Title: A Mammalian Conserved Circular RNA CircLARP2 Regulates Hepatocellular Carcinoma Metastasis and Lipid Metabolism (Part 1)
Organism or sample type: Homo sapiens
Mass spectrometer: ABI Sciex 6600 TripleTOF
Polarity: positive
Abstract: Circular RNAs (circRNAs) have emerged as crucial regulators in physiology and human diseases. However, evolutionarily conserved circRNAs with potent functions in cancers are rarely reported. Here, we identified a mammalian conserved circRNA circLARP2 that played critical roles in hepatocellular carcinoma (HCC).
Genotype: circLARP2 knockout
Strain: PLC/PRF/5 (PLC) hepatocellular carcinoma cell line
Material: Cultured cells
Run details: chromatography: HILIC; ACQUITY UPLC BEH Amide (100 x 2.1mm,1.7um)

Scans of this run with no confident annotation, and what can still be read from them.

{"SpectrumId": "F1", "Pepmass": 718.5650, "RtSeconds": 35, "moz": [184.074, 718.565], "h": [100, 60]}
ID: Likely the lipid PC O-32:2 (C40H78NO7P, [M+H]+). What was isolated is the M+2 isotope of that ion. Confidence 0.81.

{"SpectrumId": "F2", "Pepmass": 730.5372, "RtSeconds": 35, "moz": [184.072, 730.540], "h": [100, 77], "assignment": ["C5H15NO4P+", "precursor"]}
ID: C40H77NO8P+; most likely C40H76NO8P as [M+H]+. No structure assigned. Likely class: Glycerophospholipids. A better scan would help confirm this. Confidence 0.92.

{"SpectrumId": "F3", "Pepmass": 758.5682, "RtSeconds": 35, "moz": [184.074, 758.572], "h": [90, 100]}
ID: [M+H]+ of PC 34:2, C42H80NO8P. A better scan would help confirm this. Confidence 0.92.

{"SpectrumId": "F4", "Pepmass": 760.5833, "RtSeconds": 35, "moz": [184.072, 760.586], "h": [92, 100], "assignment": ["C5H15NO4P+", "precursor"]}
ID: C42H83NO8P+; most likely C42H82NO8P as [M+H]+. No structure assigned. Likely class: Glycerophospholipids. A better scan would help confirm this. Confidence 0.75.

{"SpectrumId": "F5", "Pepmass": 786.5993, "RtSeconds": 36, "moz": [184.072, 786.603], "h": [61, 100], "assignment": ["C5H15NO4P+", "precursor"]}
ID: The ion is C44H85NO8P+. Likely class: Glycerophospholipids. A better scan would help confirm this. Confidence 0.98.

{"SpectrumId": "F6", "Pepmass": 678.5037, "RtSeconds": 36, "moz": [184.072, 358.366], "h": [100, 8], "assignment": ["C5H15NO4P+", "C22H48NO2+"]}
ID: C36H73NO8P+; most likely C36H72NO8P as [M+H]+. No structure assigned. Likely class: Glycerophospholipids. Confidence 0.84.

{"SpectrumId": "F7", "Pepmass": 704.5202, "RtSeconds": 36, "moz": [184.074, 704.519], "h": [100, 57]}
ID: C38H75NO8P+; most likely C38H74NO8P as [M+H]+. No structure assigned. Likely class: Glycerophospholipids. A better scan would help confirm this. Confidence 0.93.

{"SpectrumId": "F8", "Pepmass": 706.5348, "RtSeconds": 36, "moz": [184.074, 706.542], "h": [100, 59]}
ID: Likely the lipid PC 30:0 (C38H76NO8P, [M+H]+). Confidence 0.81.

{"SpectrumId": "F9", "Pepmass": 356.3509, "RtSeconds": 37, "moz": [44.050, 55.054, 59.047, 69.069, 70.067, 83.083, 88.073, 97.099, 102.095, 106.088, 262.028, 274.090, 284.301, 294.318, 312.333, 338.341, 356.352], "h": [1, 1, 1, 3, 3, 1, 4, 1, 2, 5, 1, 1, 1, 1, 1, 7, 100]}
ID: Best ion formula, uncertain: C22H46NO2+. Another ion of the same compound would help confirm this.

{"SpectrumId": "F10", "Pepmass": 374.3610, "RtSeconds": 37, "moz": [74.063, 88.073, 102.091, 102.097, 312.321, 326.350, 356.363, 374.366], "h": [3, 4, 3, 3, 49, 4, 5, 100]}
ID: The ion is C22H48NO3+. Another ion of the same compound would help confirm this.

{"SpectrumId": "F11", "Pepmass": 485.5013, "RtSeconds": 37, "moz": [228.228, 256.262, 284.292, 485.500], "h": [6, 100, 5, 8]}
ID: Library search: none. Ranked ion formulas (unconfirmed): C30H65N2O2+, score 0.11.

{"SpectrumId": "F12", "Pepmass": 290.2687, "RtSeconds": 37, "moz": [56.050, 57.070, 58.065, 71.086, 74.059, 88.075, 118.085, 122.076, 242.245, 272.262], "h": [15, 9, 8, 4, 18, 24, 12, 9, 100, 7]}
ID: The ion is C16H36NO3+.

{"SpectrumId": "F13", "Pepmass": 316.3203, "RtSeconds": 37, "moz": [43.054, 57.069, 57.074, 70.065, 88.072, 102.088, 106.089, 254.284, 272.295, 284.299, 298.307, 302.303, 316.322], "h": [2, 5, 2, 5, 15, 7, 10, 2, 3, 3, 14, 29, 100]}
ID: Tentatively 2-[2-hydroxyethyl(pentadecyl)amino]ethanol, CCCCCCCCCCCCCCCN(CCO)CCO or a related isomer (C19H41NO2, [M+H]+).

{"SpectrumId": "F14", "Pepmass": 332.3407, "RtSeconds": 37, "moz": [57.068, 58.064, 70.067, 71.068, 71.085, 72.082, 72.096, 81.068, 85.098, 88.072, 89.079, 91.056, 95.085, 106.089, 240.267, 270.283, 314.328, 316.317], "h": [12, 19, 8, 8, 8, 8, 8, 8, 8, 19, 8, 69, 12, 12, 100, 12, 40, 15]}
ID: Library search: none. No formula scored well. Losses from the precursor: H2O to 314.328. Low-mass fragments fit 72.082 C4H10N+, 71.085 C5H11+, 58.064 C3H8N+.

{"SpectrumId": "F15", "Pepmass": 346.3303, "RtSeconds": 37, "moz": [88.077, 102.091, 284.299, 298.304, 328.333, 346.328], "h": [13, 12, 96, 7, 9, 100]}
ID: The ion is C20H44NO3+. A better scan would help confirm this.

{"SpectrumId": "F16", "Pepmass": 367.1311, "RtSeconds": 38, "moz": [70.066, 90.053, 91.054, 98.057, 114.039, 116.067, 160.044, 172.043, 176.070, 200.038, 202.026, 203.084, 217.066, 220.039, 234.050, 317.095, 335.095], "h": [16, 23, 18, 7, 29, 11, 100, 7, 7, 8, 25, 8, 59, 17, 8, 8, 7], "assignment": ["C4H8N+", "C3H8NO2+", "C7H7+", "", "", "", "C6H10NO2S+", "C7H10NO2S+", "C10H10NO2+", "C8H10NO3S+", "", "", "", "", "", "C16H17N2O3S+ loss of CH6O2", ""]}
ID: Tentatively COC(=O)C(NC(=O)Cc1ccccc1)C1NC(C(=O)O)C(C)(C)S1 or a related isomer (C17H22N2O5S, [M+H]+). Confidence 0.51.
Possible structures for C17H22N2O5S [M+H]+ (probability): COC(=O)C(NC(=O)Cc1ccccc1)C1NC(C(=O)O)C(C)(C)S1, p=35%; none of these, p=65%

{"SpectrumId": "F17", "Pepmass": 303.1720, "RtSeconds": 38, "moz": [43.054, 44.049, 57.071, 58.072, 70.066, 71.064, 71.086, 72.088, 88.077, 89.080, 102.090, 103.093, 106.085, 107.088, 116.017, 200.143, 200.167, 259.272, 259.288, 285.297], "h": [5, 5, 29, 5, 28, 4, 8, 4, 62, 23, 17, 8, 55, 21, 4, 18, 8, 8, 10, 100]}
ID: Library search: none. No formula scored well. Low-mass fragments fit 106.085 C4H12NO2+, 71.086 C5H11+, 70.066 C4H8N+, 57.071 C4H9+, 44.049 C2H6N+, 43.054 C3H7+. The spectrum may be mixed.

{"SpectrumId": "F18", "Pepmass": 389.1128, "RtSeconds": 38, "moz": [58.060, 58.067, 89.055, 91.054, 109.101, 116.064, 129.054, 130.059, 149.019, 230.069, 230.079, 239.116, 256.258, 257.086, 279.103, 286.255, 296.327, 297.325, 300.271, 300.288, 311.135, 362.322, 362.346], "h": [6, 6, 6, 11, 6, 6, 6, 6, 6, 11, 6, 6, 11, 11, 11, 6, 11, 6, 6, 17, 100, 22, 22], "assignment": ["", "", "", "C7H7+", "C8H13+", "", "C6H9O3+", "", "", "", "", "", "", "", "", "", "", "", "", "", "C16H20N2NaO3+ loss of CH2O2S", "", ""]}
ID: Tentatively COC(=O)C(NC(=O)Cc1ccccc1)C1NC(C(=O)O)C(C)(C)S1 (C17H22N2O5S, [M+Na]+). Likely class: Carboxylic acids and derivatives. Another ion of the same compound would help confirm this. Confidence 0.62.

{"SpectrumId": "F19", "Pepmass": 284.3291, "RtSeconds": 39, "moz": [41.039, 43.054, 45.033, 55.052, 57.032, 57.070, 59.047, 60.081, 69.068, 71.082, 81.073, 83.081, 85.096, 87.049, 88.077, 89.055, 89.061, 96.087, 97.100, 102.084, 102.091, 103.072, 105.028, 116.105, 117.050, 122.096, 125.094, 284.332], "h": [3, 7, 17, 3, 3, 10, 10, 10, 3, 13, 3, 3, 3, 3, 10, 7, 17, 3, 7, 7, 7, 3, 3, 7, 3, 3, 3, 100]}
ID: The ion is C19H42N+. A better scan would help confirm this.
